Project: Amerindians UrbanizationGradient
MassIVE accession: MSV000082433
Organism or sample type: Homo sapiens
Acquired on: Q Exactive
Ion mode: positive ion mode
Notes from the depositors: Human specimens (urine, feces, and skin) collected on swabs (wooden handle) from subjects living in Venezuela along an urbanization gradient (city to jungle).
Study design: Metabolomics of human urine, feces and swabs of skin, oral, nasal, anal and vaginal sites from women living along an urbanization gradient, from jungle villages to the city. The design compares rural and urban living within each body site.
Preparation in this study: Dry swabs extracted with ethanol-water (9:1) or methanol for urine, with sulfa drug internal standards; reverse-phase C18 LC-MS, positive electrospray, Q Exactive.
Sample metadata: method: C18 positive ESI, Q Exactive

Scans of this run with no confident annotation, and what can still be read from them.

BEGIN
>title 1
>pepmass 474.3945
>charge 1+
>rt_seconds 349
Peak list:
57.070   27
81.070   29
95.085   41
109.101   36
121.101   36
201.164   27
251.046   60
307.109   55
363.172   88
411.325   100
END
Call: C30H52NO3+; most likely C30H48O3 as [M+NH4]+. No structure assigned. A better scan would help confirm this.
Candidates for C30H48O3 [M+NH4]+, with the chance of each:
Ursolic acid, CC1CCC2(C(=O)O)CCC3(C)C(=CCC4C5(C)CCC(O)C(C)(C)C5CCC43C)C2C1C (5%)
Oleanolic acid, CC1(C)CCC2(C(=O)O)CCC3(C)C(=CCC4C5(C)CCC(O)C(C)(C)C5CCC43C)C2C1 (4%)
Maprounic acid, CC1(C)CCC2(C(=O)O)CC=C3C(C)(CCC4C3(C)CCC3C(C)(C)C(O)CCC43C)C2C1 (3%)
Katonic acid, CC1(C(=O)O)CCC2(C)CCC3(C)C(=CCC4C5(C)CCC(O)C(C)(C)C5CCC43C)C2C1 (3%)
something else (85%)

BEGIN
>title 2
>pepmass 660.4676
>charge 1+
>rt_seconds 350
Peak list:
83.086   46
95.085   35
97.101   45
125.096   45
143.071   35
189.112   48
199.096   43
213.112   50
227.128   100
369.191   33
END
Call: Fragments: 227.128 C12H19O4+, 213.112 C11H17O4+. Best ion formula, uncertain: C35H66NO10+.

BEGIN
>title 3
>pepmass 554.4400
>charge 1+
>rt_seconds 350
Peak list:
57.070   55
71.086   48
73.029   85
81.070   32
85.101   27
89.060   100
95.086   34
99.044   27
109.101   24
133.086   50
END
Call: C32H60NO6+; most likely C32H56O6 as [M+NH4]+. No structure assigned. A better scan would help confirm this.

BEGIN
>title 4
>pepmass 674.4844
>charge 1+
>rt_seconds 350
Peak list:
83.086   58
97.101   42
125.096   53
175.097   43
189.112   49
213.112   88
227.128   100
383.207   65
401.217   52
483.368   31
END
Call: Assigned ions: 401.217 C20H33O8+, 227.128 C12H19O4+, 213.112 C11H17O4+, 189.112 C9H17O4+, 125.096 C8H13O+, 83.086 C6H11+. Best ion formula, uncertain: C36H68NO10+.

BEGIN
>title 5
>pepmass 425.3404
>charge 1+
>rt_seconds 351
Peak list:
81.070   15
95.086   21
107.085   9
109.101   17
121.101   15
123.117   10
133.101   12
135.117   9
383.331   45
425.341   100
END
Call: Losses from the precursor: C2H2O to 383.331. The ion is C29H45O2+. A better scan would help confirm this.

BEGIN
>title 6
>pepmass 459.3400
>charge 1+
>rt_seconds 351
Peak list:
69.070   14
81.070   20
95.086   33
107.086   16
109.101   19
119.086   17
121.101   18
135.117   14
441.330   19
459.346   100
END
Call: Losses from the precursor: H2O to 441.330. By mass alone: 119.086 C9H11+, 109.101 C8H13+, 107.086 C8H11+, 95.086 C7H11+, 81.070 C6H9+. Tentative formulas, best first: C24H47N2O6+ 0.35.

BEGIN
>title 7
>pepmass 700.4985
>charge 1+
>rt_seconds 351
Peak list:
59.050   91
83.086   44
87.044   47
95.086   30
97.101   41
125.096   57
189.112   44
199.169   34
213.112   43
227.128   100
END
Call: Assigned ions: 227.128 C12H19O4+, 125.096 C8H13O+, 59.050 C3H7O+. Best ion formula, uncertain: C38H70NO10+.

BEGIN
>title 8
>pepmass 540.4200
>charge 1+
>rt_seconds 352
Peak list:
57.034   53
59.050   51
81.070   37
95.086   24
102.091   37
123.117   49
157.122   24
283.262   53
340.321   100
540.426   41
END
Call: By mass alone: 123.117 C9H15+, 95.086 C7H11+, 81.070 C6H9+, 59.050 C3H7O+, 57.034 C3H5O+.

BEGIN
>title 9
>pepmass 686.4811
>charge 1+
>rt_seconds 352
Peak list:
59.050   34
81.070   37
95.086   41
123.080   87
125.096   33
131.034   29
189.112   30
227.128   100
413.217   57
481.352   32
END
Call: Peaks explained: 413.217 C21H33O8+, 227.128 C12H19O4+, 123.080 C8H11O+, 95.086 C7H11+, 81.070 C6H9+, 59.050 C3H7O+. Best ion formula, uncertain: C37H68NO10+.

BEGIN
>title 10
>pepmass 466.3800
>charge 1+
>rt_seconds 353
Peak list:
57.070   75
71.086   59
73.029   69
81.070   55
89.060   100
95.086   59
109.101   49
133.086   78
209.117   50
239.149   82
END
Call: By mass alone: 95.086 C7H11+, 89.060 C4H9O2+, 73.029 C3H5O2+, 71.086 C5H11+, 57.070 C4H9+. Often a marker: 89.060 (polyethylene glycol unit); isomers are possible.

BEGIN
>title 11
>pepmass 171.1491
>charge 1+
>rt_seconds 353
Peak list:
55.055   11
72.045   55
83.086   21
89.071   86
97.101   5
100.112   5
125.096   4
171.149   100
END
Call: Fragments: 89.071 C3H9N2O+, 83.086 C6H11+, 72.045 C3H6NO+. [M+H]+ of C9H18N2O; a weak lead is 3-Cyclohexyl-1,1-dimethylurea, CN(C)C(=O)NC1CCCCC1 or something close to it.
Candidates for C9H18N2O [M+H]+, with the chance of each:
3-Cyclohexyl-1,1-dimethylurea, CN(C)C(=O)NC1CCCCC1 (33%)
something else (67%)

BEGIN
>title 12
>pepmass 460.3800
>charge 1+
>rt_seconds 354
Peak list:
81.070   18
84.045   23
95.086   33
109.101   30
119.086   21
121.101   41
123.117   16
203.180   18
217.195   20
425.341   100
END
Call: Losses from the precursor: H2O + NH3 to 425.341. Fragment formulas: 425.341 C29H45O2+, 109.101 C8H13+, 95.086 C7H11+. Best ion formula, uncertain: C29H50NO3+.

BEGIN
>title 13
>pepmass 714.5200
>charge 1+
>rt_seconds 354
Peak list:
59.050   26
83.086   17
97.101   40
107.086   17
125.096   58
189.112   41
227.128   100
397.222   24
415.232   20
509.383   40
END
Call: Peaks explained: 227.128 C12H19O4+, 189.112 C9H17O4+, 125.096 C8H13O+. Best ion formula, uncertain: C39H72NO10+.

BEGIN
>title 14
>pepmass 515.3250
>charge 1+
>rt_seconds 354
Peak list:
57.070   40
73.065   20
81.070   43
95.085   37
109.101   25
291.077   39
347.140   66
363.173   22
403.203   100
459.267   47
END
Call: Main product ions: 403.203 C23H32O4P+, 347.140 C19H24O4P+. Best ion formula, uncertain: C31H48O4P+.

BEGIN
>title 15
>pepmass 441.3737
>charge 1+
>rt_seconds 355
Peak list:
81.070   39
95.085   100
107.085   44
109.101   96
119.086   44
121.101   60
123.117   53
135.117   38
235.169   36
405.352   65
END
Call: Losses from the precursor: 2 H2O to 405.352. C30H49O2+; most likely C30H48O2 as [M+H]+. No structure assigned. A better scan would help confirm this.
